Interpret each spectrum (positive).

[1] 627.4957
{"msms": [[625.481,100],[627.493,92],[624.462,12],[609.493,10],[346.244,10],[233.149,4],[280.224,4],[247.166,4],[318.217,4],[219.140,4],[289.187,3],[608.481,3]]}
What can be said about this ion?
Best ion formula, uncertain: C38H68NaO5+. This ion alone may not settle the call. It comes off at 12.5 min.

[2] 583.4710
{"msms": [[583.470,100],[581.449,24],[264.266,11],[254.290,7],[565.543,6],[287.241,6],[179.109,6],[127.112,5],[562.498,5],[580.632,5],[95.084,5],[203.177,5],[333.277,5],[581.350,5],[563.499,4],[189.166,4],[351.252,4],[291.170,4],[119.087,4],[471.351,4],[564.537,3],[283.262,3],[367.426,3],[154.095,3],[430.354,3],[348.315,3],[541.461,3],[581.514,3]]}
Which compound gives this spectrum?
Best ion formula, uncertain: C38H63O4+. It comes off at 12.5 min.

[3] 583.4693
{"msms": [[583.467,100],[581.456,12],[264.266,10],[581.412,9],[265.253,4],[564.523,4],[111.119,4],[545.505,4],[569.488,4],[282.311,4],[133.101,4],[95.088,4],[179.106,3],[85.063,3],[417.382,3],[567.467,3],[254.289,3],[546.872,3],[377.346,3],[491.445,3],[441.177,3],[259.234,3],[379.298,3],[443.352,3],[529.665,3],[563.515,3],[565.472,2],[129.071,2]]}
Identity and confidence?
By mass alone: 133.101 C10H13+, 129.071 C10H9+. It comes off at 12.5 min.

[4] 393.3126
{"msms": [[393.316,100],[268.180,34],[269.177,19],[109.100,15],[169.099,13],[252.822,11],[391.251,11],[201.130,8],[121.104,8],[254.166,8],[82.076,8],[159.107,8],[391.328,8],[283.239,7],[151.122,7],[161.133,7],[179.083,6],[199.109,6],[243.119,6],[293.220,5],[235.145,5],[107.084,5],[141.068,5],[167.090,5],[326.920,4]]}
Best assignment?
Best ion formula, uncertain: C28H41O+. This scan alone may not settle the call. It comes off at 12.5 min.

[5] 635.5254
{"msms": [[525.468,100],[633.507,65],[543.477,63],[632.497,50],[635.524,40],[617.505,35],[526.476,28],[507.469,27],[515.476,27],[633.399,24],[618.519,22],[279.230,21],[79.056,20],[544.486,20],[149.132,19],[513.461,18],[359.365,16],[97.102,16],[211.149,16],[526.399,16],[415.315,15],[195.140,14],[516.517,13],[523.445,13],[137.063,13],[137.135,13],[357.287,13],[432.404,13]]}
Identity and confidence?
Ion formula C39H71O6+; adduct and structure open. This scan alone may not settle the call. It comes off at 12.5 min.

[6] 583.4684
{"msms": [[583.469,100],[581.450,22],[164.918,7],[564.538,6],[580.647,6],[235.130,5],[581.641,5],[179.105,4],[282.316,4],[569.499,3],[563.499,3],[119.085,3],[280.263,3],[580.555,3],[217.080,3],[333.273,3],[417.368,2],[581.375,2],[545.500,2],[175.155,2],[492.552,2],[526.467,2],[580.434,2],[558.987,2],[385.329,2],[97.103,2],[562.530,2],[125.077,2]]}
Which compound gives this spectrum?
Best ion formula, uncertain: C36H64NaO4+. This ion alone may not settle the call. It comes off at 12.6 min.

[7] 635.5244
{"msms": [[525.461,100,"C36H61O2+"],[543.479,75,"C36H63O3+ loss of C3H8O3"],[633.503,74],[632.482,56],[617.515,34,"C39H69O5+ loss of H2O"],[544.490,31],[95.085,25,"C7H11+"],[135.116,24,"C10H15+"],[526.469,23,"C36H62O2+•"],[633.421,23],[507.443,23,"C32H59O4+"],[279.231,20,"C18H31O2+"],[541.464,19,"C36H61O3+ loss of C3H10O3"],[515.481,18,"C35H63O2+"],[632.529,18],[101.073,18],[123.122,17],[348.305,15],[403.355,15,"C27H47O2+"],[523.457,15],[540.454,15,"C36H60O3+•"],[614.482,14],[243.207,12],[561.505,12],[214.158,12],[600.507,11,"C39H68O4+•"],[121.100,11],[614.514,11]]}
Best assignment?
Best ion formula, uncertain: C39H71O6+. It comes off at 12.6 min.

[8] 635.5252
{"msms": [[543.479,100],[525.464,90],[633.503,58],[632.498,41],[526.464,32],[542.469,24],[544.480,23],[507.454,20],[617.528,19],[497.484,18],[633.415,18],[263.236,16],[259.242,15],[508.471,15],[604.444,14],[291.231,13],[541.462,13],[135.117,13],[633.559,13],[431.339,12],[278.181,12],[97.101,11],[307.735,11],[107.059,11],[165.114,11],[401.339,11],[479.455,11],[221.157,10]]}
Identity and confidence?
By mass alone: 135.117 C10H15+, 97.101 C7H13+. It comes off at 12.6 min.

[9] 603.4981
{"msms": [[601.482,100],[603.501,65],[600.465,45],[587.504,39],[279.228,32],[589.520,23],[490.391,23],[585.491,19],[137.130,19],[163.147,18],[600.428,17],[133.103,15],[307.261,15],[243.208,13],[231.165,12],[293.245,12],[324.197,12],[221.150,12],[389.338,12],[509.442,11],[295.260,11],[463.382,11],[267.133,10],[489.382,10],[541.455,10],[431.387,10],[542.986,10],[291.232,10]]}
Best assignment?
Best ion formula, uncertain: C38H67O5+. This scan alone may not settle the call. It comes off at 12.6 min.

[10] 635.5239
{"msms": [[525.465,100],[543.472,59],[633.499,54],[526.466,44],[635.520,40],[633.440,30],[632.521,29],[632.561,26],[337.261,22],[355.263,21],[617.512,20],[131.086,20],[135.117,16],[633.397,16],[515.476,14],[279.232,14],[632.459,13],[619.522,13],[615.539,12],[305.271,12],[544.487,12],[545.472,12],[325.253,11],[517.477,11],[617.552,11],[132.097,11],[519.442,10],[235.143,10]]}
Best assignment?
Best ion formula, uncertain: C39H71O6+. It comes off at 12.6 min.

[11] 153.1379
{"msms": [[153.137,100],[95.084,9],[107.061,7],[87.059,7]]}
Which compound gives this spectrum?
Best ion formula, uncertain: C9H17N2+. This scan alone may not settle the call. It comes off at 12.6 min.

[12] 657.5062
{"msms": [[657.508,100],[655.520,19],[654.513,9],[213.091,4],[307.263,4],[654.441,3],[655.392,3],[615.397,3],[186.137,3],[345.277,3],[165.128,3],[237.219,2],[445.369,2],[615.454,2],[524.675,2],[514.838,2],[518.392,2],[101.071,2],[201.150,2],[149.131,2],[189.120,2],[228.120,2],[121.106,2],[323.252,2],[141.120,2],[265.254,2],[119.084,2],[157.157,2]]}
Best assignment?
Best ion formula, uncertain: C39H70NaO6+. This ion alone may not settle the call. It comes off at 12.6 min.

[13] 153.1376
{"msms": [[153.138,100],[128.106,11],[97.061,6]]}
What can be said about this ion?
Best ion formula, uncertain: C9H17N2+. This scan alone may not settle the call. It comes off at 12.6 min.

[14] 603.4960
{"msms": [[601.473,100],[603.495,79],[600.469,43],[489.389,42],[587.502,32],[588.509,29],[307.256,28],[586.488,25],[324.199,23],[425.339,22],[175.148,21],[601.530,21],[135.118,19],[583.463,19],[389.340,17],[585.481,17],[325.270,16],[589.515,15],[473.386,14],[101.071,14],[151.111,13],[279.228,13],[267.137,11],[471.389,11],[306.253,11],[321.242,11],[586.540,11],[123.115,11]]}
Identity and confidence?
Best ion formula, uncertain: C38H67O5+. Some main peaks are unassigned, so the spectrum may be mixed. It comes off at 12.6 min.

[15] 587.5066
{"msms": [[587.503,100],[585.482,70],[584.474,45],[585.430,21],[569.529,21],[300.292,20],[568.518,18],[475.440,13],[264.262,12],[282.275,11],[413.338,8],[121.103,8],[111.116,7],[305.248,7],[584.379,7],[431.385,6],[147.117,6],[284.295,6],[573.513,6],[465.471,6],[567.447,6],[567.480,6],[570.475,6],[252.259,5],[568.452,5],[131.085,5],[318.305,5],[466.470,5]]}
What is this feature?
By mass alone: 147.117 C11H15+, 131.085 C10H11+, 111.116 C8H15+. It comes off at 12.7 min.

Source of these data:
Source: Mus musculus
Mass spectrometer: maXis
Antibiotics: none
Time: 6 months
Strain: C57Bl/6
Treatment: high-fat diet
Health: T1d, NASH driven HCC
Extract: ethanol-water (9:1)
Material: feces
Method: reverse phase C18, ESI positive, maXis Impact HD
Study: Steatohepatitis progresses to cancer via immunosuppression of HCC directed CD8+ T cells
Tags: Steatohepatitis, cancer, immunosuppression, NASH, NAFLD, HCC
